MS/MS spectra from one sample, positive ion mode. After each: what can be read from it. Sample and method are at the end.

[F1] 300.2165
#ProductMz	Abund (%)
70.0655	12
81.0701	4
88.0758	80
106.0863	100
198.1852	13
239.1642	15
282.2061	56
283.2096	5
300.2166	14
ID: Neutral losses: H2O to 282.2061. Assigned ions: 282.2061 C16H28NO3+, 106.0863 C4H12NO2+, 88.0758 C4H10NO+. A weak lead: FA 12:2;O amide of diethanolamine, C16H29NO4, [M+H]+. Confidence 0.55. RT 3.8 min.

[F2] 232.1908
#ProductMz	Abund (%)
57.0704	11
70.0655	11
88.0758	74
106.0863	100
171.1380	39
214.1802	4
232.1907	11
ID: Peaks explained: 106.0863 C4H12NO2+, 88.0758 C4H10NO+. Likely N,N-bis(2-hydroxyethyl)octanamide, CCCCCCCC(=O)N(CCO)CCO (C12H25NO3, [M+H]+). Class: Fatty Acyls. Confidence 0.78. RT 3.9 min.
Candidates for C12H25NO3 [M+H]+, with the chance of each: N,N-bis(2-hydroxyethyl)octanamide, CCCCCCCC(=O)N(CCO)CCO 78% | none of these 22%

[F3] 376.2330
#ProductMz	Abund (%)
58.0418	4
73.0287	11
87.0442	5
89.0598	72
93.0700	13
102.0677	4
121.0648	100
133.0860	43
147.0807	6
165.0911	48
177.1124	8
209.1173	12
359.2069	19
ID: Neutral losses: NH3 to 359.2069. Likely OCCOCCOCCOCCOCCOCCOc1ccccc1 (C18H30O7, [M+NH4]+). Class: Phenol ethers. Confidence 0.77. RT 4.0 min.
Candidates for C18H30O7 [M+NH4]+, with the chance of each: OCCOCCOCCOCCOCCOCCOc1ccccc1 77% | none of these 23%

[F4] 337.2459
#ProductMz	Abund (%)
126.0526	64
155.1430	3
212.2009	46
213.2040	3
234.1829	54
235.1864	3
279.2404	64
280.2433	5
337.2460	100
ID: Fragment formulas: 279.2404 C15H32N2NaO+, 126.0526 C4H9NNaO2+. Likely 2-[3-(decanoylamino)propyl-dimethylazaniumyl]acetate, CCCCCCCCCC(=O)NCCC[N+](C)(C)CC(=O)[O-] (C17H34N2O3, [M+Na]+). Confidence 0.72. RT 4.2 min.
Candidates for C17H34N2O3 [M+Na]+, with the chance of each: 2-[3-(decanoylamino)propyl-dimethylazaniumyl]acetate, CCCCCCCCCC(=O)NCCC[N+](C)(C)CC(=O)[O-] 72% | none of these 28%

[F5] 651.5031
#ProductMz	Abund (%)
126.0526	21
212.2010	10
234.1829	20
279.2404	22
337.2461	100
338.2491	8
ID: Peaks explained: 337.2461 C17H34N2NaO3+, 279.2404 C15H32N2NaO+, 126.0526 C4H9NNaO2+. Tentative composition C34H68N4NaO6+. Class: Carboxylic acids and derivatives. Confidence 0.76. RT 4.2 min.

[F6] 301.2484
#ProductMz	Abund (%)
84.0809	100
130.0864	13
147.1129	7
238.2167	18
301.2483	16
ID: Assigned ions: 238.2167 C15H28NO+, 147.1129 C6H15N2O2+, 130.0864 C6H12NO2+, 84.0809 C5H10N+. [M+H]+ of C16H32N2O3; best candidate, uncertain: Lys-C10:0, CCCCCCCCCC(=O)NC(CCCCN)C(=O)O. Class: Carboxylic acids and derivatives. Confidence 0.51. RT 4.2 min.
Candidates for C16H32N2O3 [M+H]+, with the chance of each: Lys-C10:0, CCCCCCCCCC(=O)NC(CCCCN)C(=O)O 51% | C10:0 N-Acyl Lysine, CCCCCCCCCC(=O)NCCCCC(N)C(=O)O 4% | none of these 45%

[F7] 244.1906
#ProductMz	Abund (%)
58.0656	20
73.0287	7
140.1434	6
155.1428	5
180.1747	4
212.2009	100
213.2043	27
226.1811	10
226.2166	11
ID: Neutral losses: H2O to 226.1811. Peaks explained: 226.1811 C13H24NO2+, 73.0287 C3H5O2+, 58.0656 C3H8N+. Tentative composition C13H26NO3+. RT 4.3 min.

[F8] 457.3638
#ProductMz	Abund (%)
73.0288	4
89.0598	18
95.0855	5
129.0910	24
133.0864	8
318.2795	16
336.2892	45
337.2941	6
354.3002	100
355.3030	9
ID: By mass alone: 129.0910 C7H13O2+, 95.0855 C7H11+, 89.0598 C4H9O2+. Often a marker: 89.0598 (polyethylene glycol unit); isomers are possible. Candidate ion formulas, none certain: C25H49N2O5+ 0.43. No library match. RT 4.4 min.

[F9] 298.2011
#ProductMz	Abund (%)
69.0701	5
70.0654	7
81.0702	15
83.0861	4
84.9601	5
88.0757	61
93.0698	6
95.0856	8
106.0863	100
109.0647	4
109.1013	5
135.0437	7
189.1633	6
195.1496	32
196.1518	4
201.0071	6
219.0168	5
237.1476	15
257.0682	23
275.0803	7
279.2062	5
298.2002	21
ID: Assigned ions: 237.1476 C14H21O3+, 106.0863 C4H12NO2+, 88.0757 C4H10NO+. C16H28NO4+; most likely C16H27NO4 as [M+H]+. No structure assigned. Confidence 0.79. RT 4.4 min.

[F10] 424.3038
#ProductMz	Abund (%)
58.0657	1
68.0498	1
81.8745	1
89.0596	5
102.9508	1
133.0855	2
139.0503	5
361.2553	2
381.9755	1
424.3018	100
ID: By mass alone: 139.0503 C6H7N2O2+, 89.0596 C4H9O2+, 68.0498 C4H6N+, 58.0657 C3H8N+. Often a marker: 89.0596 (polyethylene glycol unit); isomers are possible. No confident formula. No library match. RT 4.5 min.

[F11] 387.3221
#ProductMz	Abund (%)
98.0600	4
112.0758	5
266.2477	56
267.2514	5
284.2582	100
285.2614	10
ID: Fragment formulas: 284.2582 C17H34NO2+, 266.2477 C17H32NO+, 112.0758 C6H10NO+, 98.0600 C5H8NO+. C21H43N2O4+; most likely C21H42N2O4 as [M+H]+. No structure assigned. Class: Carboxylic acids and derivatives. Confidence 0.78. RT 4.5 min.
Candidates for C21H42N2O4 [M+H]+, with the chance of each: CCCCCCCCCCCC(O)CC(=O)NCCC[N+](C)(C)CC(=O)[O-] (in silico) 7% | C[N+](C)(CCCNC(=O)CCCCCCCCCCCCCO)CC(=O)[O-] (in silico) 3% | none of these 90%

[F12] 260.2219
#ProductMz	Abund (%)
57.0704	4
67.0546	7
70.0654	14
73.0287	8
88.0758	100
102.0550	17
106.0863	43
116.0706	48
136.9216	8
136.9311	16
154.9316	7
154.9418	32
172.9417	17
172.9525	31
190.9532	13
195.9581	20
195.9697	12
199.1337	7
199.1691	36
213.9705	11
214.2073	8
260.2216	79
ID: C14H30NO3+; most likely C14H29NO3 as [M+H]+. No structure assigned. Confidence 0.90. RT 4.5 min.
Candidates for C14H29NO3 [M+H]+, with the chance of each: N,N-bis(2-hydroxyethyl)decanamide, CCCCCCCCCC(=O)N(CCO)CCO 41% | none of these 59%

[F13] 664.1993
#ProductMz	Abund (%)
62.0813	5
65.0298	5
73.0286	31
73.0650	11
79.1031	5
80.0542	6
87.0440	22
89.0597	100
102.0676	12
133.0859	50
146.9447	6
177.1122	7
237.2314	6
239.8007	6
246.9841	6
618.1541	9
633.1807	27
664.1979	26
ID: By mass alone: 89.0597 C4H9O2+, 87.0440 C4H7O2+, 73.0650 C4H9O+, 73.0286 C3H5O2+. Often a marker: 89.0597 (polyethylene glycol unit); isomers are possible. Candidate ion formulas, none certain: C32H35NNaO13+ 0.47. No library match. RT 4.6 min.

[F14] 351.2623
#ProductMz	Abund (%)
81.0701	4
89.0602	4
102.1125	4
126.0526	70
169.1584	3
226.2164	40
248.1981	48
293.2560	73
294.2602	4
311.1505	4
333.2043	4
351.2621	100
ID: By mass alone: 89.0602 C4H9O2+, 81.0701 C6H9+. No confident formula. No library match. RT 4.6 min.

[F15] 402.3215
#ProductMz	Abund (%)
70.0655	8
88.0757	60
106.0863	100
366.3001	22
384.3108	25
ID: Neutral losses: H2O to 384.3108, 2 H2O to 366.3001. Assigned ions: 106.0863 C4H12NO2+, 88.0757 C4H10NO+. A weak lead: FA 18:1;O2 amide of diethanolamine, C22H43NO5, [M+H]+. Confidence 0.63. RT 4.6 min.

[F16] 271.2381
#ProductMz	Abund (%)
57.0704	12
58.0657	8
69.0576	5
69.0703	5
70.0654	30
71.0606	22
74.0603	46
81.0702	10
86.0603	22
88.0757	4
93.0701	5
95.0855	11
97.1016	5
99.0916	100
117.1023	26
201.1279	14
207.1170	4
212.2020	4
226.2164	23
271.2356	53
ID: Neutral losses: CH3NO to 226.2164. Tentative composition C15H31N2O2+. Another ion of the same compound would help confirm this. Confidence 0.73. RT 4.6 min.

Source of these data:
Source: Mus musculus
Instrument: Q Exactive
Study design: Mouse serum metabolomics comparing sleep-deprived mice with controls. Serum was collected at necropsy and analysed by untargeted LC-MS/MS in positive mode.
Sample metadata: strain: C57BL/6N; extract: methanol-water (4:1); material: serum; health: healthy; method: C18 reverse phase, positive mode, Q Exactive; treatment: control (no sleep deprivation)
Project: ONR Primary - plasma
